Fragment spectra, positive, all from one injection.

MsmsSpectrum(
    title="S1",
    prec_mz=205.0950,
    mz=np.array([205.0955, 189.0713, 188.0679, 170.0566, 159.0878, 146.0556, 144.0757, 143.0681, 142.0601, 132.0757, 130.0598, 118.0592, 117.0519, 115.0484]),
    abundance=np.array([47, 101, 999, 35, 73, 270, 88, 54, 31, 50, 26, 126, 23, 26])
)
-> Mass differences fit NH3 to 188.0679. Candidate ion formulas, none certain: C9H12F3N2+ (score 0.47, explains 40%). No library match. Retention time: 0.9 min.

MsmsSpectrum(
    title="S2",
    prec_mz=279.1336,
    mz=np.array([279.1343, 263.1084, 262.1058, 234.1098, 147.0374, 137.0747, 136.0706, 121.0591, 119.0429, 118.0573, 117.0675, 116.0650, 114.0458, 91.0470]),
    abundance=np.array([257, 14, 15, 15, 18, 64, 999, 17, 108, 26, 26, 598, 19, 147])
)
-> Composition C14H19N2O4+; not identified further. A better scan would help confirm this. Much of the strong signal is not assigned to this ion. Retention time: 0.7 min.

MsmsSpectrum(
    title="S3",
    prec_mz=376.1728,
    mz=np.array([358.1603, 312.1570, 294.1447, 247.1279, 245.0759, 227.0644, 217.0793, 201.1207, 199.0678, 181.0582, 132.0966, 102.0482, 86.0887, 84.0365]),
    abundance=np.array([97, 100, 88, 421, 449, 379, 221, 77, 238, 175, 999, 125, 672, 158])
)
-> Likely formula C15H25N3O8 ([M+H]+, ion C15H26N3O8+). Retention time: 0.8 min.

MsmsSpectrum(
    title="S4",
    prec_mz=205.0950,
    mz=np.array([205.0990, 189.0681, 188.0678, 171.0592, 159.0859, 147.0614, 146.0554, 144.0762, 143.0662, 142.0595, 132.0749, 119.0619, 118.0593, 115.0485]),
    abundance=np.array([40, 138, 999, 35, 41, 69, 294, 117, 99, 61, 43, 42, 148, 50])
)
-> Mass differences fit NH3 to 188.0678. Candidate ion formulas, none certain: C9H12F3N2+ (score 0.43, explains 46%). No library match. Retention time: 1.0 min.

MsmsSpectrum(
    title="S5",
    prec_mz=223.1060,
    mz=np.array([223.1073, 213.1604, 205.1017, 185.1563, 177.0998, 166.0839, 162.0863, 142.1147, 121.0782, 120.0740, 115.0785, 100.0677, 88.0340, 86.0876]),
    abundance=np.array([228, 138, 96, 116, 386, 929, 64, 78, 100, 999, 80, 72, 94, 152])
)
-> Composition C11H15N2O3+; not identified further. A better scan would help confirm this. Much of the strong signal is not assigned to this ion. Retention time: 0.8 min.

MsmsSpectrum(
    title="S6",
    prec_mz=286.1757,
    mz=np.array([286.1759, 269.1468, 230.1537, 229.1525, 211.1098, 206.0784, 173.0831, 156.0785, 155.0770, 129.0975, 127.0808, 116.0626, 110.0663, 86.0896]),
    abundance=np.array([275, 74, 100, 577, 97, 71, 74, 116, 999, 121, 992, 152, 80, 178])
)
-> Likely formula C13H23N3O4 ([M+H]+, ion C13H24N3O4+). Much of the strong signal is not assigned to this ion. Retention time: 0.9 min.

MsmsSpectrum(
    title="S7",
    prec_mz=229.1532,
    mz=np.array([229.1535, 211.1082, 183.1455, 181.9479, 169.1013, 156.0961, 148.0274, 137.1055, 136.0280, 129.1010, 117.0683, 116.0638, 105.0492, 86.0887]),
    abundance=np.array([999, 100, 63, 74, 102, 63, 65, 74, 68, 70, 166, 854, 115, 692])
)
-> Tentative composition C11H21N2O3+. A better scan would help confirm this. Much of the strong signal is not assigned to this ion. Retention time: 0.8 min.

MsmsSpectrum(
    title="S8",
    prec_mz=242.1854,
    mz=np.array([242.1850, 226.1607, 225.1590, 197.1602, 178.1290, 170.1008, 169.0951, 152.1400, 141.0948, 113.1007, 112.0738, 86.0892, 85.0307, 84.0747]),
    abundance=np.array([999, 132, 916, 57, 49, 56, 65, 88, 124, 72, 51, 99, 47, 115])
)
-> Tentative composition C12H24N3O2+. A better scan would help confirm this. Retention time: 0.6 min.
Candidates for C12H23N3O2 [M+H]+, with the chance of each: 3-(4-aminobutyl)-6-(2-methylpropyl)piperazine-2,5-dione, CC(C)CC1NC(=O)C(CCCCN)NC1=O (0.14); not listed (0.86)
Peaks: 242.1850 C12H24N3O2+ (precursor); 225.1590 C12H21N2O2+ loss of NH3

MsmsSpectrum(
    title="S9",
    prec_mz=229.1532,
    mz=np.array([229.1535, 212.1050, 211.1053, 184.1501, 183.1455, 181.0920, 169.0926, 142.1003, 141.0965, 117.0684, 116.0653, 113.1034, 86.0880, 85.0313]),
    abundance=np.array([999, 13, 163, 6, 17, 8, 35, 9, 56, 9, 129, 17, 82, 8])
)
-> Composition C11H21N2O3+; not identified further. A better scan would help confirm this. Retention time: 0.7 min.

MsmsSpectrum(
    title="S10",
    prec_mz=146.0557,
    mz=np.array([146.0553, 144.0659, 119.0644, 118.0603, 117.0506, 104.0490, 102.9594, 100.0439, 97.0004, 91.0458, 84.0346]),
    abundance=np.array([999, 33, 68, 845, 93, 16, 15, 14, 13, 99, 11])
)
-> Mass differences fit CO to 118.0603. Candidate ion formulas, none certain: C4H8N3O3+ (score 0.15, explains 36%). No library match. Retention time: 0.9 min.

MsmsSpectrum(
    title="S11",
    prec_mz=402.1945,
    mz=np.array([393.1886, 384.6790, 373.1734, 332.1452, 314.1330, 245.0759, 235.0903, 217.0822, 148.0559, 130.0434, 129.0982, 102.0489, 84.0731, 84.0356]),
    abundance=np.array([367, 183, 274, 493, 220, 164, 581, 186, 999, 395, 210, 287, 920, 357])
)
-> Tentative composition C15H32NO11+. Possibly formed in the source. Much of the strong signal is not assigned to this ion. Retention time: 0.6 min.

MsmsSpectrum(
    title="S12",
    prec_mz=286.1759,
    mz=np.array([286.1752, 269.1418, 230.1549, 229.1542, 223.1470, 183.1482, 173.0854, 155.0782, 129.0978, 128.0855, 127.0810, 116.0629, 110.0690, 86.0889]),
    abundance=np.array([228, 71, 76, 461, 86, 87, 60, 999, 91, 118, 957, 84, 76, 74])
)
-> Likely formula C13H23N3O4 ([M+H]+, ion C13H24N3O4+). Much of the strong signal is not assigned to this ion. Retention time: 0.9 min.

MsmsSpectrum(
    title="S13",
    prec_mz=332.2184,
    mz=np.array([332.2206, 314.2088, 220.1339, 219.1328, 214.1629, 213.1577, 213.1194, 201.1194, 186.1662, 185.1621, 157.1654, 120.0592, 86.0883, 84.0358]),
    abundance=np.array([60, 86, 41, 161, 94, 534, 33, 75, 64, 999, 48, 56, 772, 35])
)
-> Composition C15H30N3O5+; not identified further. A better scan would help confirm this. Retention time: 0.7 min.

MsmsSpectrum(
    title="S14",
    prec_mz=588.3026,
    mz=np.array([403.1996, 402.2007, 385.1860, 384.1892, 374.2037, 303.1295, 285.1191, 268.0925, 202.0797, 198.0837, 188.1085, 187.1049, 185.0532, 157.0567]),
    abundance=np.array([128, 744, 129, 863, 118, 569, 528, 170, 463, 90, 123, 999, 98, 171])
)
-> Tentative composition C24H42N7O10+. Class: Carboxylic acids and derivatives. Retention time: 0.8 min.
Peaks: 403.1996 C13H31N4O10+ loss of C11H11N3; 402.2007 C21H28N3O5+ loss of C3H14N4O5; 385.1860 C19H29O8+

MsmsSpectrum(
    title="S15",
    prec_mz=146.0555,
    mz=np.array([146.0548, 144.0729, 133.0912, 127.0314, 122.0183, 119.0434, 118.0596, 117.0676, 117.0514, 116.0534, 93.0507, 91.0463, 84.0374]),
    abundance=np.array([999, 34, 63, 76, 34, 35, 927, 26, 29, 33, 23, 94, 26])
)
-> Mass differences fit CO to 118.0596. Candidate ion formulas, none certain: C4H8N3O3+ (score 0.09, explains 30%). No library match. Retention time: 0.9 min.

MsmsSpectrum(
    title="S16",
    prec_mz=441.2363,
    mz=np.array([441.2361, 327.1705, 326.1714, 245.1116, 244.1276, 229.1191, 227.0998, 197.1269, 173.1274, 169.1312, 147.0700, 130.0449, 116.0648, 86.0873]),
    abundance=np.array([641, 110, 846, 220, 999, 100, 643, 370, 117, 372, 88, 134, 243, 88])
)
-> Likely formula C20H32N4O7 ([M+H]+, ion C20H33N4O7+). A better scan would help confirm this. Retention time: 1.0 min.
Peaks: 441.2361 C20H33N4O7+ (precursor); 327.1705 C19H23N2O3+ loss of CH10N2O4; 245.1116 C10H17N2O5+ loss of C10H16N2O2; 244.1276 C10H18N3O4+ loss of C10H15NO3; 229.1191 C10H17N2O4+; 197.1269 C10H17N2O2+; 173.1274 C8H17N2O2+

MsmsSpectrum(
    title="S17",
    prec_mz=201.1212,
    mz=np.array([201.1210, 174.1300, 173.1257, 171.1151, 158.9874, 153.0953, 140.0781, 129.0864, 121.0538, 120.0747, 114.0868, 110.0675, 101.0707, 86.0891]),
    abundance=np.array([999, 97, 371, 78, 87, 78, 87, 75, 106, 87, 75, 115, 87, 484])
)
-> Mass differences fit CO to 173.1257. By mass alone: 101.0707 C4H9N2O+. No confident formula. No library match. Retention time: 0.7 min.

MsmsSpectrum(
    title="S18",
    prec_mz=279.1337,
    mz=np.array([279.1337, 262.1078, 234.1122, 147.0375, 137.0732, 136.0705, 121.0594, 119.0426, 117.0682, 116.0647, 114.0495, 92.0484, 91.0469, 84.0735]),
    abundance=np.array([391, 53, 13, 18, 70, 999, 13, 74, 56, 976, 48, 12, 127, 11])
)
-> Tentative composition C14H19N2O4+. A better scan would help confirm this. Much of the strong signal is not assigned to this ion. Retention time: 0.6 min.

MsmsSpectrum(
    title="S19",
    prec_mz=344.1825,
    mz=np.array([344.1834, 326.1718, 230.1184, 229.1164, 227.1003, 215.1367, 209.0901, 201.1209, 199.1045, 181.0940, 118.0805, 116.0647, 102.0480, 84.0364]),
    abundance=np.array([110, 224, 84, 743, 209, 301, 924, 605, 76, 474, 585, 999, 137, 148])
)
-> Likely formula C15H25N3O6 ([M+H]+, ion C15H26N3O6+). Retention time: 0.6 min.
Peaks: 344.1834 C15H26N3O6+ (precursor); 326.1718 C15H24N3O5+ loss of H2O; 229.1164 C10H17N2O4+ loss of C5H9NO2; 227.1003 C10H15N2O4+ loss of C5H11NO2; 215.1367 C10H19N2O3+ loss of C5H7NO3; 209.0901 C10H13N2O3+ loss of C5H13NO3

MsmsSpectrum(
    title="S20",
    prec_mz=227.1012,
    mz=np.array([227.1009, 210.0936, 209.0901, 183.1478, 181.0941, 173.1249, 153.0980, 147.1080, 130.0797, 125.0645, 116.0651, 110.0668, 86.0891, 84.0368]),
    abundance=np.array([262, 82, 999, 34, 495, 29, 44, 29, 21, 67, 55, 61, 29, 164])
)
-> Likely formula C10H14N2O4 ([M+H]+, ion C10H15N2O4+). A better scan would help confirm this. Retention time: 0.6 min.
Peaks: 227.1009 C10H15N2O4+ (precursor); 209.0901 C10H13N2O3+ loss of H2O

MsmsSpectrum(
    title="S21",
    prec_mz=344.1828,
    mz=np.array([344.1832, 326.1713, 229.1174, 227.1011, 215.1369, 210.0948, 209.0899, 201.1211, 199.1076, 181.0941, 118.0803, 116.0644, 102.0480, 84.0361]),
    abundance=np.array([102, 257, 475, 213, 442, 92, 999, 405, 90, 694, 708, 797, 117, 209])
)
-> Likely formula C15H25N3O6 ([M+H]+, ion C15H26N3O6+). Retention time: 0.5 min.
Peaks: 344.1832 C15H26N3O6+ (precursor); 326.1713 C15H24N3O5+ loss of H2O; 229.1174 C10H17N2O4+ loss of C5H9NO2; 227.1011 C10H15N2O4+ loss of C5H11NO2; 215.1369 C10H19N2O3+ loss of C5H7NO3; 209.0899 C10H13N2O3+ loss of C5H13NO3; 199.1076 C9H15N2O3+ loss of C6H11NO3

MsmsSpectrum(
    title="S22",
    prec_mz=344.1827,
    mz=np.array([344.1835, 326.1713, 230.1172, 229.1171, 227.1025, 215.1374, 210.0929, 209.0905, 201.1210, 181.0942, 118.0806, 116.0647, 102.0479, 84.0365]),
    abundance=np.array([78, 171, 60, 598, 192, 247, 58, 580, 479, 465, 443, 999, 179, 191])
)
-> Likely formula C15H25N3O6 ([M+H]+, ion C15H26N3O6+). Retention time: 0.5 min.

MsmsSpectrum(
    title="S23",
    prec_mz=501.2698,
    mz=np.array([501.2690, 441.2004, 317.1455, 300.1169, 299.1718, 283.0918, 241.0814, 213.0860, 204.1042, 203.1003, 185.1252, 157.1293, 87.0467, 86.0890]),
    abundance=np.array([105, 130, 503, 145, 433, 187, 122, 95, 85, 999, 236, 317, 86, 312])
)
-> Likely formula C21H36N6O8 ([M+H]+, ion C21H37N6O8+). A better scan would help confirm this. Retention time: 0.6 min.
Peaks: 501.2690 C21H37N6O8+ (precursor); 317.1455 C12H21N4O6+ loss of C9H16N2O2; 300.1169 C12H18N3O6+; 283.0918 C12H15N2O6+

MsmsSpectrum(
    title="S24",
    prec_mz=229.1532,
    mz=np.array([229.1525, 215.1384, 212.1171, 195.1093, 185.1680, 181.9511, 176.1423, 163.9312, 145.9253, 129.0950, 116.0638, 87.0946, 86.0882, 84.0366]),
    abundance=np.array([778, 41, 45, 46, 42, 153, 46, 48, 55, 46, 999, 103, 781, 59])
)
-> Tentative composition C11H21N2O3+. A better scan would help confirm this. Much of the strong signal is not assigned to this ion. Retention time: 0.8 min.

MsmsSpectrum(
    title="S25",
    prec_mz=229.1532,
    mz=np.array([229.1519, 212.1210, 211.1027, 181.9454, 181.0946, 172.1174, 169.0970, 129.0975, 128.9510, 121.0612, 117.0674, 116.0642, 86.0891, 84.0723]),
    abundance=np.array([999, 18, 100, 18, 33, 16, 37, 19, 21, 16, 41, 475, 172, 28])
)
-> Tentative composition C11H21N2O3+. A better scan would help confirm this. Retention time: 0.7 min.

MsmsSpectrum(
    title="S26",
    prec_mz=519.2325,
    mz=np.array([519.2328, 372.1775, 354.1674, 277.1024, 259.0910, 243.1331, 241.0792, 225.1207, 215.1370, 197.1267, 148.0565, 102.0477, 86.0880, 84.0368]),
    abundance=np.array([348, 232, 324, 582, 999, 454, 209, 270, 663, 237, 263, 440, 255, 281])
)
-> Likely formula C21H34N4O11 ([M+H]+, ion C21H35N4O11+). A better scan would help confirm this. Retention time: 0.7 min.
Candidates for C21H34N4O11 [M+H]+, with the chance of each: CC(C)CC(NC(=O)C(N)CCC(=O)O)C(=O)NC(CCC(=O)O)C(=O)NC(CCC(=O)O)C(=O)O (in silico) (0.11); not listed (0.89)
Peaks: 519.2328 C21H35N4O11+ (precursor); 372.1775 C16H26N3O7+ loss of C5H9NO4; 277.1024 C10H17N2O7+; 259.0910 C10H15N2O6+; 243.1331 C11H19N2O4+; 215.1370 C10H19N2O3+; 197.1267 C10H17N2O2+

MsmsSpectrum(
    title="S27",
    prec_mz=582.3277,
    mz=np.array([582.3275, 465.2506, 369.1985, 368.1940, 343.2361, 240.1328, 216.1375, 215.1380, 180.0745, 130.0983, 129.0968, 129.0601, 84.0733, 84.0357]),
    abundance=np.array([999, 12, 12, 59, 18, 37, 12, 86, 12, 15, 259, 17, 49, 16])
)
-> Likely formula C26H43N7O8 ([M+H]+, ion C26H44N7O8+). Retention time: 0.8 min.

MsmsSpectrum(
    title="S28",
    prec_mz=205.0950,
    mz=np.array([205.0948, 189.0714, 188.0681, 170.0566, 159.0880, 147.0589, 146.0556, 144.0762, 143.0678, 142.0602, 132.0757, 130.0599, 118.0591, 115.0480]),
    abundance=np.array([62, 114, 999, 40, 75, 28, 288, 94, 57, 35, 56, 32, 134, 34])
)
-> Mass differences fit NH3 to 188.0681. Candidate ion formulas, none certain: C9H12F3N2+ (score 0.28, explains 38%). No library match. Retention time: 0.8 min.

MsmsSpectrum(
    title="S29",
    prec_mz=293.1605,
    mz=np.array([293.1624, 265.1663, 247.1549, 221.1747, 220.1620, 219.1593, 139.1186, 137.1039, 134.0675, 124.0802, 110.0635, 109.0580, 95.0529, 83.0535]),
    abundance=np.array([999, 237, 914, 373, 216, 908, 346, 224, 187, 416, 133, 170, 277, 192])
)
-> Composition C14H21N4O3+; not identified further. A better scan would help confirm this. Retention time: 0.9 min.
Peaks: 293.1624 C14H21N4O3+ (precursor); 265.1663 C13H21N4O2+ loss of CO; 247.1549 C13H19N4O+ loss of CH2O2; 221.1747 C12H21N4+ loss of C2O3; 219.1593 C12H19N4+ loss of C2H2O3

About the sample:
Species named by the depositors: Homo sapiens
Instrument: maXis
Preparation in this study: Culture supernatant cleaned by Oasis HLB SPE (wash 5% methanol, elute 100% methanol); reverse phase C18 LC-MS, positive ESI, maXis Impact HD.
Setting: aerobic
Strain: Citrobacter sp. 30 2
Extract: SPE, 100% methanol elution
Method: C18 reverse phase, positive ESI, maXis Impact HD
Material: culture supernatant
Medium: tryptic soy broth
Study: HMP cultures full set
